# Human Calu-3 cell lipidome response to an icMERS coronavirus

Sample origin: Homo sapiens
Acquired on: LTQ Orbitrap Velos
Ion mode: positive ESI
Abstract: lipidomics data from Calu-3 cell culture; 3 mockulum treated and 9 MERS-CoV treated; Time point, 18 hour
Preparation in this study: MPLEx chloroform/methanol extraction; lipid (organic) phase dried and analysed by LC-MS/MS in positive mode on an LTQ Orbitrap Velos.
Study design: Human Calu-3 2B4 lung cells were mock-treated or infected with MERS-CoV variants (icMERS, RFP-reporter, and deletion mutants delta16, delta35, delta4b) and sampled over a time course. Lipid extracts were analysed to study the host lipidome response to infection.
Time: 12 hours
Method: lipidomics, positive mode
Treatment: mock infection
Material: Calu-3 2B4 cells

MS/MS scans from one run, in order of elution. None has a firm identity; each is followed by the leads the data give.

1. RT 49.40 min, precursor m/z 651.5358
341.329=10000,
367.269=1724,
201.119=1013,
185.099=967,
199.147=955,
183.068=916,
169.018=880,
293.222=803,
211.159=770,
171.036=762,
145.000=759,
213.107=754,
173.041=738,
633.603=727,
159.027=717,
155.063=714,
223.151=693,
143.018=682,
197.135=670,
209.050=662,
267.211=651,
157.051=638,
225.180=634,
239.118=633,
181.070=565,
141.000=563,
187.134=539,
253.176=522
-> Ion formula probably C43H71O4+. This scan alone may not settle the call. Some main peaks are unassigned, so the spectrum may be mixed.

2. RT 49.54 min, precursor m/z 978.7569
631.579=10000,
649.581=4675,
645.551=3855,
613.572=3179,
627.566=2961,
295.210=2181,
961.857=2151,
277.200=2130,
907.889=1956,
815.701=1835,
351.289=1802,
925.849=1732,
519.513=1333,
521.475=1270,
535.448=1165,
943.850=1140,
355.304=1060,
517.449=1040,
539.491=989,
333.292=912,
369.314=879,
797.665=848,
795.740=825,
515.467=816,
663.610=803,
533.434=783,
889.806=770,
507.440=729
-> Ion formula probably C57H104NO11+. This scan alone may not settle the call.

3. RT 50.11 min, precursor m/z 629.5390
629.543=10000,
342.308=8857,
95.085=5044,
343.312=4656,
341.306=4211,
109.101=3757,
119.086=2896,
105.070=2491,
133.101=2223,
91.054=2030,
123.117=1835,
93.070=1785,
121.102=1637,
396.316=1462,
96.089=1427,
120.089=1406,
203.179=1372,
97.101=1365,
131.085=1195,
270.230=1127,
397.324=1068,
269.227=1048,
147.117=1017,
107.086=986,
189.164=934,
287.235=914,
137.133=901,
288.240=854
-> Ion formula probably C41H71O4+. Class: Glycerolipids. What was isolated is the M+2 isotope of that ion. Estimated probability 0.84.

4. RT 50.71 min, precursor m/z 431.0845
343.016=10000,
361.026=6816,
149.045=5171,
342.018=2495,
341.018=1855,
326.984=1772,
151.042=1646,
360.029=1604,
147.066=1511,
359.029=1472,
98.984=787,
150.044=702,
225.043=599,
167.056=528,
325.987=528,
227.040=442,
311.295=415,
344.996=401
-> Reads as metal adduct ion. Estimated probability 0.54.

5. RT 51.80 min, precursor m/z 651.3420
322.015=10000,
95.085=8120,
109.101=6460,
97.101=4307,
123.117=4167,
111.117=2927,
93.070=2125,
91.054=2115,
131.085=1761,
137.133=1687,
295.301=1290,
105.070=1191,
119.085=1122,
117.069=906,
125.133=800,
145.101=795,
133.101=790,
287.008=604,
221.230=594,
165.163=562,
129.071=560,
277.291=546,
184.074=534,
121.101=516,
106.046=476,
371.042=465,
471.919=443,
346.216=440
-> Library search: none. No formula scored well. By mass alone: 137.133 C10H17+, 133.101 C10H13+, 131.085 C10H11+, 129.071 C10H9+, 125.133 C9H17+, 123.117 C9H15+, 121.101 C9H13+, 119.085 C9H11+, 117.069 C9H9+, 111.117 C8H15+, 109.101 C8H13+, 105.070 C8H9+, 97.101 C7H13+, 95.085 C7H11+, 93.070 C7H9+, 91.054 C7H7+. Commonly read as 91.054 (benzyl or tropylium), though other structures fit.

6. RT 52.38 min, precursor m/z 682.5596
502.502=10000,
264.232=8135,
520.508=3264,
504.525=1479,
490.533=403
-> Reads as inorganic or metal-containing ion. Estimated probability 0.80.

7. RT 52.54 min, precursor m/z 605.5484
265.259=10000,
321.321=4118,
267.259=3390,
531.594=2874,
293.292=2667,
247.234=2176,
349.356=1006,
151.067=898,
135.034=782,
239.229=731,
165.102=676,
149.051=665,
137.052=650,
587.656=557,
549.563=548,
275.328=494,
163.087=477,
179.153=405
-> Ion formula probably C39H73O4+.

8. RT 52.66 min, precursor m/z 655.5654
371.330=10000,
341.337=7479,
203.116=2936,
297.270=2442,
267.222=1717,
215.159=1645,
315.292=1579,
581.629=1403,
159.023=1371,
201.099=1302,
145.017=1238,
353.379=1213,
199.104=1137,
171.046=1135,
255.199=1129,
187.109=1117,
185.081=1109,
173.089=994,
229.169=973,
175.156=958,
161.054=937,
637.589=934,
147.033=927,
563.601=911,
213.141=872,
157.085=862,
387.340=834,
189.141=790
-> Composition C43H75O4+; not identified further. This scan alone may not settle the call.

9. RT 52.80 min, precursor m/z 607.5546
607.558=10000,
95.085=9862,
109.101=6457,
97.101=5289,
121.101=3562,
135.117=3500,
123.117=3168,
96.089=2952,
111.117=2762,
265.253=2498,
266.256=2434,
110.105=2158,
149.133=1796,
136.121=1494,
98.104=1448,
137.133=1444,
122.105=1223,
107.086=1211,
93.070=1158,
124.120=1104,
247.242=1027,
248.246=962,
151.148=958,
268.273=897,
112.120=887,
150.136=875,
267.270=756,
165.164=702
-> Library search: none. Candidate ion formulas, none certain: C41H71N2O+ (71% of fragment height). By mass alone: 165.164 C12H21+, 151.148 C11H19+, 149.133 C11H17+, 137.133 C10H17+, 135.117 C10H15+, 123.117 C9H15+, 121.101 C9H13+, 111.117 C8H15+, 109.101 C8H13+, 107.086 C8H11+, 97.101 C7H13+, 95.085 C7H11+, 93.070 C7H9+.

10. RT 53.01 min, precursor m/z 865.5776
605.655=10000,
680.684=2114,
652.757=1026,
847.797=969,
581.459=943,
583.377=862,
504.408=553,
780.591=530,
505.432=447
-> Ion formula probably C45H86O13P+. Another ion of the same compound would help confirm this.

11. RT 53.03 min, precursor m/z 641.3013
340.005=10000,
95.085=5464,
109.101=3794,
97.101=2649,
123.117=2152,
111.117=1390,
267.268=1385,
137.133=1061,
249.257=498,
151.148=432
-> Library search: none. No formula scored well. By mass alone: 137.133 C10H17+, 123.117 C9H15+, 111.117 C8H15+, 109.101 C8H13+, 97.101 C7H13+, 95.085 C7H11+.

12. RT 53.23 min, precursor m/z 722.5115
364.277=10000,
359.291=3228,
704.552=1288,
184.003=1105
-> Composition C41H73NO7P+; not identified further. Class: Glycerophospholipids. This scan alone may not settle the call. Estimated probability 0.91.

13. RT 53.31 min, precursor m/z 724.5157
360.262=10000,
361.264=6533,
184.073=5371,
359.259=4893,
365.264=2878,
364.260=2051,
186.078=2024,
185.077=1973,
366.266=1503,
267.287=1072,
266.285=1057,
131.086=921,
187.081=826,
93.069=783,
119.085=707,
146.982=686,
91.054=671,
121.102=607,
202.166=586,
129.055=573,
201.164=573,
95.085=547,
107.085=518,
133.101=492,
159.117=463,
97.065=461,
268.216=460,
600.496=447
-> Ion formula probably C41H73NO7P+. What was isolated is the M+2 isotope of that ion.

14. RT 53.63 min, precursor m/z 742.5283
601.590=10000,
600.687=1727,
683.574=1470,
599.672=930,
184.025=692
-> Composition C41H75NO8P+; not identified further. What was isolated is the M+2 isotope of that ion.

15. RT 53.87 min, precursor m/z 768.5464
146.982=10000 C2H5NaO4P+,
585.486=7798 C36H66NaO4+ (loss of C5H14NO4P),
184.074=6211,
563.504=4856 C36H67O4+,
709.478=2578 C38H71NaO8P+ (loss of C3H9N),
627.527=1328,
586.490=1210,
768.554=952 C41H80NNaO8P+ precursor,
564.507=774,
710.482=450
-> Ion formula probably C41H80NNaO8P+. Estimated probability 0.74.

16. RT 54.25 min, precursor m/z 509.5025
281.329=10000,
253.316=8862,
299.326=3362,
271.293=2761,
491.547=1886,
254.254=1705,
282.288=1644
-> Composition C32H65N2O2+; not identified further. This scan alone may not settle the call. Some main peaks are unassigned, so the spectrum may be mixed.

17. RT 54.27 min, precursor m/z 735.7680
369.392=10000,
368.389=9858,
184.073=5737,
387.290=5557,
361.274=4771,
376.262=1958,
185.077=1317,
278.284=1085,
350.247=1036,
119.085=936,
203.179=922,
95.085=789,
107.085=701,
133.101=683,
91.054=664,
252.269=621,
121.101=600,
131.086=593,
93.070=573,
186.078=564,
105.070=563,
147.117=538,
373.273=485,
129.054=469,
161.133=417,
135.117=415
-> Possibly a dimer of the ion at 368.389. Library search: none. No formula scored well. By mass alone: 147.117 C11H15+, 133.101 C10H13+, 131.086 C10H11+, 121.101 C9H13+, 119.085 C9H11+, 107.085 C8H11+, 105.070 C8H9+, 95.085 C7H11+, 93.070 C7H9+, 91.054 C7H7+.

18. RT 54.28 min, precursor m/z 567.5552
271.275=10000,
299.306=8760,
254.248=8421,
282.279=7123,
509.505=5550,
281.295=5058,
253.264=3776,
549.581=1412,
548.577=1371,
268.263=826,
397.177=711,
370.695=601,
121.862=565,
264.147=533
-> Reads as inorganic or metal-containing ion. This scan alone may not settle the call. Estimated probability 0.78.

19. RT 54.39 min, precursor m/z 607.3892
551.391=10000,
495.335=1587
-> Ion formula probably C38H56O4P+. This scan alone may not settle the call. Some main peaks are unassigned, so the spectrum may be mixed.
